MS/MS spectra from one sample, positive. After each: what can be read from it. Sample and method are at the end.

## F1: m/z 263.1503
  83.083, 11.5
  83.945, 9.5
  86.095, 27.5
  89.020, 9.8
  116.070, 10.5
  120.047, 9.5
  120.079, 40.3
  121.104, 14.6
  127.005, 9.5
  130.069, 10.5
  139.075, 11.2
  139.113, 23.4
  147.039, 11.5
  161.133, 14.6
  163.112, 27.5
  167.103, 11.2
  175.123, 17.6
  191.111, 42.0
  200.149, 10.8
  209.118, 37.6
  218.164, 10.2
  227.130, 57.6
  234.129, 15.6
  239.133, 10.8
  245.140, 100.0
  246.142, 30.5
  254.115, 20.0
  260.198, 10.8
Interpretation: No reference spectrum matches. Formula: undetermined. Mass differences fit H2O to 245.140, 2 H2O to 227.130, 3 H2O to 209.118. Low-mass fragments fit 161.133 C12H17+, 139.113 C9H15O+, 116.070 C5H10NO2+, 86.095 C5H12N+. Often a marker: 86.095 (leucine or isoleucine immonium); isomers are possible. tR 2.8 min.

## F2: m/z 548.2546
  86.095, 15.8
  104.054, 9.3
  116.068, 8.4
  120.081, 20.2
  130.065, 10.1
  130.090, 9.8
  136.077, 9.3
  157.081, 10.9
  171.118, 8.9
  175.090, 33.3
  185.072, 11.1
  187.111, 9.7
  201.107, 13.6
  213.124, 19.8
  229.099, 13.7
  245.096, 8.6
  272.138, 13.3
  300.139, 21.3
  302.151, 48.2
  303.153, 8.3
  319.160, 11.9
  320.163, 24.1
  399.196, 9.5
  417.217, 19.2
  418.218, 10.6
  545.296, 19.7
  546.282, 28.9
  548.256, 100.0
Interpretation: Ion formula probably C22H38N5O11+. This spectrum alone may not be enough to confirm it. tR 3.0 min.

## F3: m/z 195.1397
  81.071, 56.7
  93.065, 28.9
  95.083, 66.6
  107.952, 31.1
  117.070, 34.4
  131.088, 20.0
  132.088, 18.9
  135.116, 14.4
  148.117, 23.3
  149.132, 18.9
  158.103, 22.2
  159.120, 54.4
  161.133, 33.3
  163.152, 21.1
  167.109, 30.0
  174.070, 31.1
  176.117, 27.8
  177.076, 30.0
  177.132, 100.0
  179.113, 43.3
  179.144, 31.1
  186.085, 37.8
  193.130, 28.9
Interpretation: Ion formula C12H19O2+; adduct and structure open. A better scan would help confirm this. tR 3.3 min.

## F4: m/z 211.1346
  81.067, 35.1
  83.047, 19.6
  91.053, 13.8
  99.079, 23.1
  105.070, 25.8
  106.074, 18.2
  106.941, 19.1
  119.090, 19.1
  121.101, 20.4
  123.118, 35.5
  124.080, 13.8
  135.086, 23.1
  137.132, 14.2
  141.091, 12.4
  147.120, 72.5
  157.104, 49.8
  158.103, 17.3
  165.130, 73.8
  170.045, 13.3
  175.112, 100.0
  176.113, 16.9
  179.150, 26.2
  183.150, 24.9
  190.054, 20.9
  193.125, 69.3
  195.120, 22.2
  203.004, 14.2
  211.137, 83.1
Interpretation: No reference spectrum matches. Formula: undetermined. Mass differences fit H2O to 193.125, CH2O2 to 165.130, 3 H2O to 157.104, CH2O2 + H2O to 147.120. Low-mass fragments fit 123.118 C9H15+, 105.070 C8H9+. tR 3.4 min.

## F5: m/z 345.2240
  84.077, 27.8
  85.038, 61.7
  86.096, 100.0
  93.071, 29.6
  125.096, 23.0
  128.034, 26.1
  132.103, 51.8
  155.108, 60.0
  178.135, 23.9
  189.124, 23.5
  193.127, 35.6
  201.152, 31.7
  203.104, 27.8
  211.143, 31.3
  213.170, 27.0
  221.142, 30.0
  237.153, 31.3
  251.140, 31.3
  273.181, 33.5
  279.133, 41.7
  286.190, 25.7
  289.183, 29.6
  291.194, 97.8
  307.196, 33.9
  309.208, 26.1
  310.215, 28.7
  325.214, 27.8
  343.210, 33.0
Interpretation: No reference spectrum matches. Formula: undetermined. Mass differences fit 3 H2O to 291.194. Low-mass fragments fit 93.071 C7H9+, 86.096 C5H12N+, 85.038 C3H5N2O+. Often a marker: 86.096 (leucine or isoleucine immonium); isomers are possible. tR 3.4 min.

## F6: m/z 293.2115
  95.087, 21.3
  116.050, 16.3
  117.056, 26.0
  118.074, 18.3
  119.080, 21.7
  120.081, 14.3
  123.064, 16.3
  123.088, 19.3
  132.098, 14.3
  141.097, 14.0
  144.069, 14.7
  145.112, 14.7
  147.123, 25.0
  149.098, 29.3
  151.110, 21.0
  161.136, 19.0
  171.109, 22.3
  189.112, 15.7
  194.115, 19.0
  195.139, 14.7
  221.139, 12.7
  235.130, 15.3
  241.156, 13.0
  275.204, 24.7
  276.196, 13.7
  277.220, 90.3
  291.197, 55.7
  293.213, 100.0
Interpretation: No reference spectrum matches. Formula: undetermined. Low-mass fragments fit 95.087 C7H11+. tR 3.5 min.

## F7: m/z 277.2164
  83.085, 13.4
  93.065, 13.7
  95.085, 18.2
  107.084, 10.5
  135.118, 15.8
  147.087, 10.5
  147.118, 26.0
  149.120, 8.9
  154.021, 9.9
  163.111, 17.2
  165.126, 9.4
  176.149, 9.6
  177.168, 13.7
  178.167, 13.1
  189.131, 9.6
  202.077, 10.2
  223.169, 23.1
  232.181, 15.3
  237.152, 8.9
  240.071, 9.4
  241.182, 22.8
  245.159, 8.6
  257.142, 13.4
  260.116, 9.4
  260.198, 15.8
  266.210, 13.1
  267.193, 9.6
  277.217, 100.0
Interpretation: Fragment formulas: 223.169 C14H23O2+, 147.118 C11H15+, 95.085 C7H11+. Ion formula probably C18H29O2+. tR 3.7 min.

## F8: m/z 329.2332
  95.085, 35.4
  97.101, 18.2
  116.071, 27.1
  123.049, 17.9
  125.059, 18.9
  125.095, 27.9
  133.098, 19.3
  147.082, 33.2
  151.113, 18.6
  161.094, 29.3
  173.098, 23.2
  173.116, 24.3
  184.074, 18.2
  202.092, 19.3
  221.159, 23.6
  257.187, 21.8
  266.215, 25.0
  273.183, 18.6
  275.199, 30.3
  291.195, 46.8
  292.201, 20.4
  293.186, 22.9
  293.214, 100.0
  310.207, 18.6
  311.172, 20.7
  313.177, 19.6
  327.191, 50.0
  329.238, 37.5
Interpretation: Ion formula probably C18H33O5+. This spectrum alone may not be enough to confirm it. tR 3.8 min.

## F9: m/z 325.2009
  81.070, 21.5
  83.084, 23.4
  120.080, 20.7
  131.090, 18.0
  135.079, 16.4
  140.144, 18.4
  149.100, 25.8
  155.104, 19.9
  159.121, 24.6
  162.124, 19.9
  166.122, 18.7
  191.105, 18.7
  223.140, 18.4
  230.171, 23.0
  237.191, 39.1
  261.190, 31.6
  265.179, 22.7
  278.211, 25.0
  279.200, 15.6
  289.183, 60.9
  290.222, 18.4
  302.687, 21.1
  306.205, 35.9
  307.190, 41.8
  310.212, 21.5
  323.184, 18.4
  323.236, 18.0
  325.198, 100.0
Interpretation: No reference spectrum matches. Formula: undetermined. Mass differences fit H2O to 307.190, C2H4O2 to 265.179. Low-mass fragments fit 140.144 C9H18N+. tR 4.4 min.

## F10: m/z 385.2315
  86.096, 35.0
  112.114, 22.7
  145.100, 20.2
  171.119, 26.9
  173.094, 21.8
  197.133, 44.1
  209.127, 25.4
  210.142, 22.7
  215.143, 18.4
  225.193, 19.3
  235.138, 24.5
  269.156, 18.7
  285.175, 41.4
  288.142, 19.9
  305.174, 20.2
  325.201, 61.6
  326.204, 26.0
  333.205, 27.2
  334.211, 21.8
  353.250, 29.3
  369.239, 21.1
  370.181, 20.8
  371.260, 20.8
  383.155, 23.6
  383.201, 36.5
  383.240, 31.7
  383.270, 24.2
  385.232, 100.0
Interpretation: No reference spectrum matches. Formula: undetermined. Low-mass fragments fit 112.114 C7H14N+, 86.096 C5H12N+. Often a marker: 86.096 (leucine or isoleucine immonium); isomers are possible. tR 4.5 min.

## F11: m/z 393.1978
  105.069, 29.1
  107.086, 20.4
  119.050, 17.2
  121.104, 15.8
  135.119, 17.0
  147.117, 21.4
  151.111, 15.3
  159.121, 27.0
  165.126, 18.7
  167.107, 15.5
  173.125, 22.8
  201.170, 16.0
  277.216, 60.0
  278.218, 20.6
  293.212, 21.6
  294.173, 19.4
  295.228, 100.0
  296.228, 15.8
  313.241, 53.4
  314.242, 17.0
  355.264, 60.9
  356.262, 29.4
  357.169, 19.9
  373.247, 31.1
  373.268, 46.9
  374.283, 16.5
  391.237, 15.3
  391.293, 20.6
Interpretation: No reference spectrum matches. Formula: undetermined. Mass differences fit SO3 to 313.241. Low-mass fragments fit 147.117 C11H15+, 107.086 C8H11+. tR 4.5 min.

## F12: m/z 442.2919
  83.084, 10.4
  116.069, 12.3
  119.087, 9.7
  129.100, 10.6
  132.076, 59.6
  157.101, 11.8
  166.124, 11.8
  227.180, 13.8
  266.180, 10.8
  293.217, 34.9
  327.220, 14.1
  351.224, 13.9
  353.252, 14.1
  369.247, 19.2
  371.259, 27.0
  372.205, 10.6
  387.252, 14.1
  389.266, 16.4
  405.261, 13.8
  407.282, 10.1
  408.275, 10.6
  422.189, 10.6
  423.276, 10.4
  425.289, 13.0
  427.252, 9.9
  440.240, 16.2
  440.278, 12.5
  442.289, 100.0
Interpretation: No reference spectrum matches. Formula: undetermined. Low-mass fragments fit 116.069 C5H10NO2+, 83.084 C6H11+. tR 4.6 min.

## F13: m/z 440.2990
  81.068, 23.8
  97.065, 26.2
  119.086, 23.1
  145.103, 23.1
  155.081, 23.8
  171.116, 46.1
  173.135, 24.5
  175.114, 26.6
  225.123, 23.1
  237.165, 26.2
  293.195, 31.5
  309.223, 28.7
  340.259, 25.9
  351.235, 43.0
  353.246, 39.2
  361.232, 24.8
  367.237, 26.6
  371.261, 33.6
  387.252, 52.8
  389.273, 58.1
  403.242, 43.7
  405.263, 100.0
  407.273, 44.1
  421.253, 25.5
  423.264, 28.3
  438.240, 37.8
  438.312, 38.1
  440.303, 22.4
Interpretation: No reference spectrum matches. Tentative formulas, best first: C24H42NO6+ (score 0.22, explains 75%). Mass differences fit H2O + NH3 to 405.263. Low-mass fragments fit 119.086 C9H11+. tR 4.8 min.

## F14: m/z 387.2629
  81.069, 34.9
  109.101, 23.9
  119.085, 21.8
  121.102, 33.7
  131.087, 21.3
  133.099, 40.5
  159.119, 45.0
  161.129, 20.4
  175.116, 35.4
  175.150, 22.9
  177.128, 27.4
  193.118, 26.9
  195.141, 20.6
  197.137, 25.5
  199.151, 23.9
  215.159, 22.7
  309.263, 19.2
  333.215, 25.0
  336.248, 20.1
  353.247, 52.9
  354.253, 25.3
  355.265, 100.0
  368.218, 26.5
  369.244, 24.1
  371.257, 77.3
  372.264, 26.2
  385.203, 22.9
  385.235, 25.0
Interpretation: Ion formula probably C18H35N4O5+. This spectrum alone may not be enough to confirm it. tR 4.8 min.

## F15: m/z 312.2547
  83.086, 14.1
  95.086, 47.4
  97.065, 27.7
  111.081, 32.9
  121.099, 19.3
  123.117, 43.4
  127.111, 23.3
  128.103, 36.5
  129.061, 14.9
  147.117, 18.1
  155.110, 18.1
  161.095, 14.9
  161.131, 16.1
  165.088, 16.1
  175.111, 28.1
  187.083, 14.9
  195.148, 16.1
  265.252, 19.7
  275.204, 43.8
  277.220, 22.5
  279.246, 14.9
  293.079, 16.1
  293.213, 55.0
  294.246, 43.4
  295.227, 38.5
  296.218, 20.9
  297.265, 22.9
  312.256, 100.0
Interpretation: Ion formula probably C18H34NO3+. This spectrum alone may not be enough to confirm it. tR 5.0 min.

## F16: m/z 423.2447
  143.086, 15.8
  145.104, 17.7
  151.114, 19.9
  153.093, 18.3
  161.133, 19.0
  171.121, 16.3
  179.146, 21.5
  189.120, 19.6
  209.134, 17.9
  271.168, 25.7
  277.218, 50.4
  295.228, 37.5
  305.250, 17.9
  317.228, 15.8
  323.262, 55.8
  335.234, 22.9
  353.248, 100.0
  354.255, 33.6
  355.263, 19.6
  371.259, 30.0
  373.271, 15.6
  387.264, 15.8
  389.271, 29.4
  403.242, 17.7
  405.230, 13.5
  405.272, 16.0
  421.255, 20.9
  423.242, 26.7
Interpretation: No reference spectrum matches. Formula: undetermined. Low-mass fragments fit 161.133 C12H17+, 143.086 C11H11+. tR 5.1 min.

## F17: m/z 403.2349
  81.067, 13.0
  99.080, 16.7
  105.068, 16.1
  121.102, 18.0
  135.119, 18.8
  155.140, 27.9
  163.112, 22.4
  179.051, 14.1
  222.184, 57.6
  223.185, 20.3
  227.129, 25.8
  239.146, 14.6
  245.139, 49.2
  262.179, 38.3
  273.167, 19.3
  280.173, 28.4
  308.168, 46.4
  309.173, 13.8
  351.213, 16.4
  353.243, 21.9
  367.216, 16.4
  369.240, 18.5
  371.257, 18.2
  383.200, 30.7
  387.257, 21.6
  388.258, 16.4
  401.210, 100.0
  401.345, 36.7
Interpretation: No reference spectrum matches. Formula: undetermined. Mass differences fit 2 H2O to 367.216. Low-mass fragments fit 121.102 C9H13+. tR 5.4 min.

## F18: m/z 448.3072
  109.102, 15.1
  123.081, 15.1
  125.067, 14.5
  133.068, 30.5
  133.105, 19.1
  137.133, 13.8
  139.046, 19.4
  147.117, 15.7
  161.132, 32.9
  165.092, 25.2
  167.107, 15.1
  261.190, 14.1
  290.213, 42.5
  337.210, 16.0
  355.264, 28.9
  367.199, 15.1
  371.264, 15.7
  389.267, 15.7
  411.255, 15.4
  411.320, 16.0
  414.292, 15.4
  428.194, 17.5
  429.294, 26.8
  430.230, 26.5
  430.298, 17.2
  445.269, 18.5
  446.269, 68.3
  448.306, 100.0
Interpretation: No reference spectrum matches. Formula: undetermined. Mass differences fit H2O to 430.298. Low-mass fragments fit 137.133 C10H17+, 109.102 C8H13+. tR 5.4 min.

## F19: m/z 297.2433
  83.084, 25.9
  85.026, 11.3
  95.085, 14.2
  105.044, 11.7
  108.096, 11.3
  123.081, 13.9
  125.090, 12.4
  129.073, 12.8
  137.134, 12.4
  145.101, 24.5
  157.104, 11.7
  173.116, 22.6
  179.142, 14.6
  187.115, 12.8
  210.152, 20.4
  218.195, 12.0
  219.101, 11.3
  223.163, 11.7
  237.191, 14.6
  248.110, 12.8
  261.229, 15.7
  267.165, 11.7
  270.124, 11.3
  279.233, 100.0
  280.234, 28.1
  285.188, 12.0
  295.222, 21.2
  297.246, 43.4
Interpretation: Fragment formulas: 279.233 C18H31O2+, 83.084 C6H11+. Ion formula probably C18H33O3+. Some main peaks are unassigned, so the spectrum may be mixed. tR 6.0 min.

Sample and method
Source: Mus musculus
MS platform: maXis
Study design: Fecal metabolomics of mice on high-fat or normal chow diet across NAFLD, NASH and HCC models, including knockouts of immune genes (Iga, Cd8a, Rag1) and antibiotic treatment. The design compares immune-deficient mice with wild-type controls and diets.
Time: 6 months
Antibiotics: none
Extract: ethanol-water (9:1)
Strain: C57Bl/6
Material: feces
Treatment: high-fat diet
Genotype: Cd8a knockout
Method: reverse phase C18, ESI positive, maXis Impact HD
Health: NASH, obesity, CD8KO
Study: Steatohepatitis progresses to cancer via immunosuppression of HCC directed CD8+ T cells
